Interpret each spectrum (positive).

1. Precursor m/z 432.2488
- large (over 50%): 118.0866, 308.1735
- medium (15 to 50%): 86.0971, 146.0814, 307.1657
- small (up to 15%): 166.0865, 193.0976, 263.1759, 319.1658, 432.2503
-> Tentative composition C23H34N3O5+. Another ion of the same compound would help confirm this. RT 628 s.
Peak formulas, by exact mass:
  m/z 86.0971 C5H12N+
  m/z 118.0866 C5H12NO2+
  m/z 146.0814 C6H12NO3+
  m/z 166.0865 C9H12NO2+
  m/z 193.0976 C10H13N2O2+
  m/z 263.1759 C15H23N2O2+
  m/z 307.1657 C16H23N2O4+
  m/z 308.1735 C16H24N2O4+•
  m/z 319.1658 C17H23N2O4+
  m/z 432.2503 C23H34N3O5+ (precursor)

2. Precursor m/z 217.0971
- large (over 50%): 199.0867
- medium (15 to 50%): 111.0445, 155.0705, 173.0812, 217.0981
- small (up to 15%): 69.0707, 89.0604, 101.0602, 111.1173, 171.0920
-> Ion C12H13N2O2+, likely [M+H]+ of C12H12N2O2; structure open. RT 631 s.
Peak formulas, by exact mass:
  m/z 69.0707 C5H9+
  m/z 101.0602 C5H9O2+
  m/z 111.0445 C6H7O2+
  m/z 171.0920 C11H11N2+ (CH2O2 lost)
  m/z 199.0867 C12H11N2O+ (H2O lost)
  m/z 217.0981 C12H13N2O2+ (precursor)

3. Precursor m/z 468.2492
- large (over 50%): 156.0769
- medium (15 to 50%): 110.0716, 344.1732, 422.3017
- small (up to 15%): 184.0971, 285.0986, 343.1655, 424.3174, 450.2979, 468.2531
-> Fragments with one fitting formula: 156.0769 C6H10N3O2+, 110.0716 C5H8N3+. Possible markers: 110.0716 (histidine immonium). Ranked ion formulas (unconfirmed): C26H34N3O5+ (72% of fragment height). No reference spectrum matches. RT 606 s.

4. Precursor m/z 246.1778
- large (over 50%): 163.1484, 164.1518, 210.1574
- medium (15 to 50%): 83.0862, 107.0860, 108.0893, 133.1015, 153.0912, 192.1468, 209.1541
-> Ion C13H25O4+, likely [M+H]+ of C13H24O4; structure open. What was isolated is the M+1 isotope of that ion. RT 623 s.

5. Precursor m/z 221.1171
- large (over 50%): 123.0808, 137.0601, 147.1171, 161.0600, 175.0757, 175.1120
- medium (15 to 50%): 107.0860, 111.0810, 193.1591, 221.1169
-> Neutral losses: CH2O2 to 175.1120, C2H6O to 175.0757, C2H2O3 to 147.1171. Fragments with one fitting formula: 147.1171 C11H15+, 107.0860 C8H11+. No formula scored well. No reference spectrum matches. RT 628 s.

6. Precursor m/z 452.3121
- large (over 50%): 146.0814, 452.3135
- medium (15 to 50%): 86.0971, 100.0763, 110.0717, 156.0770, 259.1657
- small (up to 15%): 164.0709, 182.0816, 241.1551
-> Ion C24H42N3O5+, likely [M+H]+ of C24H41N3O5; structure open. RT 612 s.
Peak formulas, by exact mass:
  m/z 86.0971 C5H12N+
  m/z 100.0763 C5H10NO+
  m/z 110.0717 C5H8N3+
  m/z 146.0814 C6H12NO3+
  m/z 156.0770 C6H10N3O2+
  m/z 164.0709 C9H10NO2+
  m/z 182.0816 C9H12NO3+
  m/z 241.1551 C12H21N2O3+
  m/z 259.1657 C12H23N2O4+
  m/z 452.3135 C24H42N3O5+ (precursor)

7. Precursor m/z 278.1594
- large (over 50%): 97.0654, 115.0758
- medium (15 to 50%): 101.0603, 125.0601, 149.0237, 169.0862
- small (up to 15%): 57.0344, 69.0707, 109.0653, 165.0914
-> Ion C12H24NO6+, likely [M+NH4]+ of C12H20O6; structure open. RT 619 s.
Peak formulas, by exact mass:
  m/z 57.0344 C3H5O+
  m/z 69.0707 C5H9+
  m/z 97.0654 C6H9O+
  m/z 101.0603 C5H9O2+
  m/z 109.0653 C7H9O+
  m/z 115.0758 C6H11O2+
  m/z 125.0601 C7H9O2+
  m/z 149.0237 C8H5O3+
  m/z 165.0914 C10H13O2+
  m/z 169.0862 C9H13O3+

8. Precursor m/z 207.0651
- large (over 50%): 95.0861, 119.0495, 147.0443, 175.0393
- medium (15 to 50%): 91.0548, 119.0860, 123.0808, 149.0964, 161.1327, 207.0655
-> Ion formula C11H11O4+; adduct and structure open. RT 625 s.
Peak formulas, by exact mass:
  m/z 91.0548 C7H7+
  m/z 119.0495 C8H7O+ (C3H4O3 lost)
  m/z 119.0860 C9H11+ (C2O4 lost)
  m/z 123.0808 C8H11O+ (C3O3 lost)
  m/z 147.0443 C9H7O2+ (C2H4O2 lost)
  m/z 175.0393 C10H7O3+ (CH4O lost)
  m/z 207.0655 C11H11O4+ (precursor)

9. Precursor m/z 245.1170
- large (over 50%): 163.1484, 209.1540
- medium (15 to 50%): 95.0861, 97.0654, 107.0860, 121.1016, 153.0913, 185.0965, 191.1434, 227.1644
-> Tentative composition C15H17O3+. Another ion of the same compound would help confirm this. Much of the strong signal is not assigned to this ion. RT 634 s.

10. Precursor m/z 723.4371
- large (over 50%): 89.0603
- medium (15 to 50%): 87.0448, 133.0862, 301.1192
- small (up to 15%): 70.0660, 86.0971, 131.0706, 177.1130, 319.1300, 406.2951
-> Likely HO-PEG16-OH, OCCOCCOCCOCCOCCOCCOCCOCCOCCOCCOCCOCCOCCOCCOCCOCCO (C32H66O17, [M+H]+). RT 618 s.
Peak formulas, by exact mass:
  m/z 87.0448 C4H7O2+
  m/z 89.0603 C4H9O2+ from *CCOCCO
  m/z 133.0862 C6H13O3+ from *CCOCCOCCO
Chance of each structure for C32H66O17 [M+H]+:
  HO-PEG16-OH, OCCOCCOCCOCCOCCOCCOCCOCCOCCOCCOCCOCCOCCOCCOCCOCCO: 0.73
  something else: 0.27

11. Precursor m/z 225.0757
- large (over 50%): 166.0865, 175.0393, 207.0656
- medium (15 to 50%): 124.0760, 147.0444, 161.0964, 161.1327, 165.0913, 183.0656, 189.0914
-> [M+H]+ of C11H12O5; best candidate, uncertain: Sinapic acid, COc1cc(C=CC(=O)O)cc(OC)c1O. RT 604 s.
Peak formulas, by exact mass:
  m/z 147.0444 C9H7O2+ (C2H6O3 lost)
  m/z 175.0393 C10H7O3+ (CH6O2 lost)
  m/z 183.0656 C9H11O4+ (C2H2O lost)
  m/z 207.0656 C11H11O4+ (H2O lost)
Chance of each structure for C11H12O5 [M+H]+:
  Sinapic acid, COc1cc(C=CC(=O)O)cc(OC)c1O: 0.62
  3-(3-hydroxy-2,4-dimethoxyphenyl)prop-2-enoic acid, COc1ccc(C=CC(=O)O)c(OC)c1O: 0.04
  3-(3-hydroxy-4,5-dimethoxyphenyl)prop-2-enoic acid, COc1cc(C=CC(=O)O)cc(O)c1OC: 0.04
  something else: 0.30

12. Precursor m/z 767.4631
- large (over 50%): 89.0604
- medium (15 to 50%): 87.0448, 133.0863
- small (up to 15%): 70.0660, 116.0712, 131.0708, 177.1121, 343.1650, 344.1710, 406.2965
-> Likely HO-PEG17-OH, OCCOCCOCCOCCOCCOCCOCCOCCOCCOCCOCCOCCOCCOCCOCCOCCOCCO (C34H70O18, [M+H]+). RT 623 s.
Peak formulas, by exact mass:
  m/z 87.0448 C4H7O2+
  m/z 89.0604 C4H9O2+ from *CCOCCO
  m/z 133.0863 C6H13O3+ from *CCOCCOCCO
Chance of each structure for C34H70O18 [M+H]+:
  HO-PEG17-OH, OCCOCCOCCOCCOCCOCCOCCOCCOCCOCCOCCOCCOCCOCCOCCOCCOCCO: 0.79
  something else: 0.21

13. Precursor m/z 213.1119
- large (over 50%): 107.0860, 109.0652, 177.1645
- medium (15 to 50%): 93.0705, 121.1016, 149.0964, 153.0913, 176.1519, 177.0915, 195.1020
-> Ion C11H17O4+, likely [M+H]+ of C11H16O4; structure open. RT 627 s.
Peak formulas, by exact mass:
  m/z 93.0705 C7H9+
  m/z 107.0860 C8H11+
  m/z 109.0652 C7H9O+
  m/z 121.1016 C9H13+ (C2H4O4 lost)
  m/z 149.0964 C10H13O+ (CH2O2 + H2O lost)
  m/z 153.0913 C9H13O2+ (C2H4O2 lost)
  m/z 177.0915 C11H13O2+ (2 H2O lost)
  m/z 195.1020 C11H15O3+ (H2O lost)

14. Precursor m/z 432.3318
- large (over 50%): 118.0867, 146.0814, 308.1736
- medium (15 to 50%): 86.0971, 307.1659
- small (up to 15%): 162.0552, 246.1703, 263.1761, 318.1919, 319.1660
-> Fragments with one fitting formula: 146.0814 C6H12NO3+, 118.0867 C5H12NO2+, 86.0971 C5H12N+. Possible markers: 86.0971 (leucine or isoleucine immonium). No formula scored well. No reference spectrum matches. RT 629 s.

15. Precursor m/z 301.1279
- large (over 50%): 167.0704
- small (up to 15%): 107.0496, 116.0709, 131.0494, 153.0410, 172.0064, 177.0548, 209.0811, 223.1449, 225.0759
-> Tentative composition C14H21O7+. RT 610 s.
Peak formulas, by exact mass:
  m/z 167.0704 C9H11O3+
  m/z 209.0811 C11H13O4+ (C3H8O3 lost)
Chance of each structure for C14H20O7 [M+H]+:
  COc1cc(CCC(=O)OCC(O)CO)cc(OC)c1O (in silico): 0.11
  something else: 0.89

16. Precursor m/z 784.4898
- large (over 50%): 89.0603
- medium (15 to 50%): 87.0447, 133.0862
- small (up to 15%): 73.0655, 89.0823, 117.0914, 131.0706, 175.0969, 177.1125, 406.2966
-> Likely HO-PEG17-OH, OCCOCCOCCOCCOCCOCCOCCOCCOCCOCCOCCOCCOCCOCCOCCOCCOCCO (C34H70O18, [M+NH4]+). RT 621 s.
Peak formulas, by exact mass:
  m/z 87.0447 C4H7O2+
  m/z 89.0603 C4H9O2+ from *CCOCCO
  m/z 133.0862 C6H13O3+ from *CCOCCOCCO
  m/z 177.1125 C8H17O4+ from *CCOCCOCCOCCO
Chance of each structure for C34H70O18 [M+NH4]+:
  HO-PEG17-OH, OCCOCCOCCOCCOCCOCCOCCOCCOCCOCCOCCOCCOCCOCCOCCOCCOCCO: 0.87
  something else: 0.13

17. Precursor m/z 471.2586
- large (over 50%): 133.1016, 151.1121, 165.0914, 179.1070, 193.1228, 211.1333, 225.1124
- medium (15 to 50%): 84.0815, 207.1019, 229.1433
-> Fragments with one fitting formula: 133.1016 C10H13+, 84.0815 C5H10N+. Possible markers: 84.0815 (lysine or pipecolate immonium). No formula scored well. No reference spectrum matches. RT 621 s.

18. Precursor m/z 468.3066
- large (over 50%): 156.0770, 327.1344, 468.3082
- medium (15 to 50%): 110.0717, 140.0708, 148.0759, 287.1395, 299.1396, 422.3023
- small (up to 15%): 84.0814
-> Ion C24H42N3O6+, likely [M+H]+ of C24H41N3O6; structure open. RT 617 s.
Peak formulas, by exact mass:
  m/z 84.0814 C5H10N+
  m/z 110.0717 C5H8N3+
  m/z 140.0708 C7H10NO2+
  m/z 148.0759 C9H10NO+
  m/z 156.0770 C6H10N3O2+
  m/z 422.3023 C23H40N3O4+ (CH2O2 lost)
  m/z 468.3082 C24H42N3O6+ (precursor)

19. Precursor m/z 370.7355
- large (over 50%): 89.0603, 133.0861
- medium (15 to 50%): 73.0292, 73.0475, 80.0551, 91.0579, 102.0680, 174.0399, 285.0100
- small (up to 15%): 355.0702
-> Fragments with one fitting formula: 89.0603 C4H9O2+, 73.0292 C3H5O2+. Possible markers: 89.0603 (polyethylene glycol unit). No formula scored well. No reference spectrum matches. RT 616 s.

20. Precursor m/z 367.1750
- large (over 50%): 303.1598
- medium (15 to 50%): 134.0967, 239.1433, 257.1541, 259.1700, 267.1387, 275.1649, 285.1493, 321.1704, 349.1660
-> Neutral losses: H2O to 349.1660, CH2O2 to 321.1704, CH2O2 + H2O to 303.1598. Fragments with one fitting formula: 134.0967 C9H12N+. Ranked ion formulas (unconfirmed): C20H23N4O3+ (100% of fragment height). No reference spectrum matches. RT 616 s.

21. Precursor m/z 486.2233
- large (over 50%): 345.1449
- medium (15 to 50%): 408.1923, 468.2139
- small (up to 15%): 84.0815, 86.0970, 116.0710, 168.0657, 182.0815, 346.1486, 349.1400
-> Neutral losses: H2O to 468.2139. Ranked ion formulas (unconfirmed): C25H32N3O7+ (93% of fragment height). The first would be C25H31N3O7 as [M+H]+. If C25H32N3O7+: fragments: 468.2139 C25H30N3O6+, 408.1923 C23H26N3O4+, 349.1400 C17H21N2O6+, 345.1449 C18H21N2O5+, 182.0815 C9H12NO3+, 168.0657 C8H10NO3+, 86.0970 C5H12N+, 84.0815 C5H10N+. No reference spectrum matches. RT 615 s.

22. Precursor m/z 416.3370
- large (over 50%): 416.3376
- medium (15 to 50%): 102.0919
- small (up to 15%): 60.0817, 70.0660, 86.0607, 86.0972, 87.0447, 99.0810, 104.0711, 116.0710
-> Ranked ion formulas (unconfirmed): C23H46NO5+ (100% of fragment height). If C23H46NO5+: fragment formulas: 116.0710 C5H10NO2+, 104.0711 C4H10NO2+, 102.0919 C5H12NO+, 99.0810 C6H11O+, 87.0447 C4H7O2+, 86.0972 C5H12N+, 86.0607 C4H8NO+, 70.0660 C4H8N+, 60.0817 C3H10N+. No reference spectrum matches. RT 631 s.

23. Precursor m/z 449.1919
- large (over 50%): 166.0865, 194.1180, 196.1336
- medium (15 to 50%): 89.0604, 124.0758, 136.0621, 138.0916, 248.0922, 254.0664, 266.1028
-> Ranked ion formulas (unconfirmed): C22H29N2O8+ (95% of fragment height). The first would be C22H28N2O8 as [M+H]+. If C22H29N2O8+: peaks explained: 266.1028 C13H16NO5+, 254.0664 C11H12NO6+, 248.0922 C13H14NO4+, 196.1336 C11H18NO2+, 194.1180 C11H16NO2+, 166.0865 C9H12NO2+, 138.0916 C8H12NO+, 124.0758 C7H10NO+, 89.0604 C4H9O2+. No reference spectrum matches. RT 634 s.

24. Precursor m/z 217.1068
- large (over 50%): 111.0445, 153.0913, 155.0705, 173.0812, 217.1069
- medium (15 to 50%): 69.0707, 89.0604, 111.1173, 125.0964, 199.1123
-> [M+Na]+ of C9H14N4O; best candidate, uncertain: Azimexon, CC(C)(N1CC1C#N)N1CC1C(N)=O. RT 608 s.

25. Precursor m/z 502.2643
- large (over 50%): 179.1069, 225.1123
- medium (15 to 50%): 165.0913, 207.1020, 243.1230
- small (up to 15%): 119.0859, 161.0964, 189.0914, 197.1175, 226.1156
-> Ion C24H40NO10+, likely [2M+NH4]+ of C12H18O5; structure open. Another ion of the same compound would help confirm this. RT 620 s.
Peak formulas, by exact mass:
  m/z 119.0859 C9H11+
  m/z 161.0964 C11H13O+
  m/z 165.0913 C10H13O2+
  m/z 179.1069 C11H15O2+
  m/z 189.0914 C12H13O2+
  m/z 207.1020 C12H15O3+
  m/z 225.1123 C12H17O4+
  m/z 243.1230 C12H19O5+

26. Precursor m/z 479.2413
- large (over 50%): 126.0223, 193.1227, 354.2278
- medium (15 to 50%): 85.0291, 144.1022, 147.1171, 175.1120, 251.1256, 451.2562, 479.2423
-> Fragments with one fitting formula: 147.1171 C11H15+, 85.0291 C4H5O2+. No formula scored well. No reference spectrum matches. RT 616 s.

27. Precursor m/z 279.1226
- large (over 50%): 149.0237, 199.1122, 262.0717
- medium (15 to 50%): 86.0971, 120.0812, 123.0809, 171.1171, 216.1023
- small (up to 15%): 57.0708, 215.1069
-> Neutral losses: CH2O2 + H2O to 215.1069. Fragments with one fitting formula: 171.1171 C13H15+, 120.0812 C8H10N+, 86.0971 C5H12N+, 57.0708 C4H9+. Possible markers: 120.0812 (phenylalanine immonium), 86.0971 (leucine or isoleucine immonium). No formula scored well. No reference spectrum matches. RT 609 s.

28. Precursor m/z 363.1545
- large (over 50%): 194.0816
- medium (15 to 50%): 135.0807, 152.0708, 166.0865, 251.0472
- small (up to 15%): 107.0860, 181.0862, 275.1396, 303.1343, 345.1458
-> Tentative composition C18H23N2O6+. RT 607 s.
Peak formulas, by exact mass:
  m/z 107.0860 C8H11+
  m/z 135.0807 C9H11O+
  m/z 152.0708 C8H10NO2+
  m/z 166.0865 C9H12NO2+
  m/z 181.0862 C10H13O3+
  m/z 194.0816 C10H12NO3+
  m/z 275.1396 C15H19N2O3+ (C3H4O3 lost)
  m/z 303.1343 C16H19N2O4+ (C2H4O2 lost)
  m/z 345.1458 C18H21N2O5+ (H2O lost)

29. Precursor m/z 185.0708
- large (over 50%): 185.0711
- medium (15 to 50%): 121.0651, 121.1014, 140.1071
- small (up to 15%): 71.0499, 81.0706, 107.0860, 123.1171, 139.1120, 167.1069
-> Fragments with one fitting formula: 107.0860 C8H11+, 81.0706 C6H9+. No formula scored well. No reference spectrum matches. RT 631 s.

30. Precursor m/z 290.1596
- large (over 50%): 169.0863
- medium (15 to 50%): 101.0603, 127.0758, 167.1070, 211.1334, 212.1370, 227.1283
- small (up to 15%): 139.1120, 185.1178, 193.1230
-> Ion C13H24NO6+, likely [M+NH4]+ of C13H20O6; structure open. RT 604 s.
Peak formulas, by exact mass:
  m/z 101.0603 C5H9O2+
  m/z 127.0758 C7H11O2+
  m/z 139.1120 C9H15O+
  m/z 167.1070 C10H15O2+
  m/z 169.0863 C9H13O3+
  m/z 185.1178 C10H17O3+
  m/z 193.1230 C12H17O2+ (CH7NO4 lost)
  m/z 211.1334 C12H19O3+ (CH5NO3 lost)
  m/z 227.1283 C12H19O4+ (CH5NO2 lost)
Chance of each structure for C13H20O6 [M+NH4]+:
  6,8-dioxotridecanedioic acid, O=C(O)CCCCC(=O)CC(=O)CCCCC(=O)O: 0.05
  CCC1CC(=O)OC(C)CC(=O)OC(C)CC(=O)O1: 0.03
  CC(C)(CC(=O)CC(=O)CC(C)(C)C(=O)O)C(=O)O (in silico): 0.03
  something else: 0.89

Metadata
Organism: Mus musculus
Acquired on: Q-Exactive
Study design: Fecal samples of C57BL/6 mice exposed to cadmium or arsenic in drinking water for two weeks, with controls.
Material: feces
Medium: drinking water
Strain: C57BL/6
Time: 2 weeks exposure
Method: nanoLC Q-Exactive positive DDA
Dataset: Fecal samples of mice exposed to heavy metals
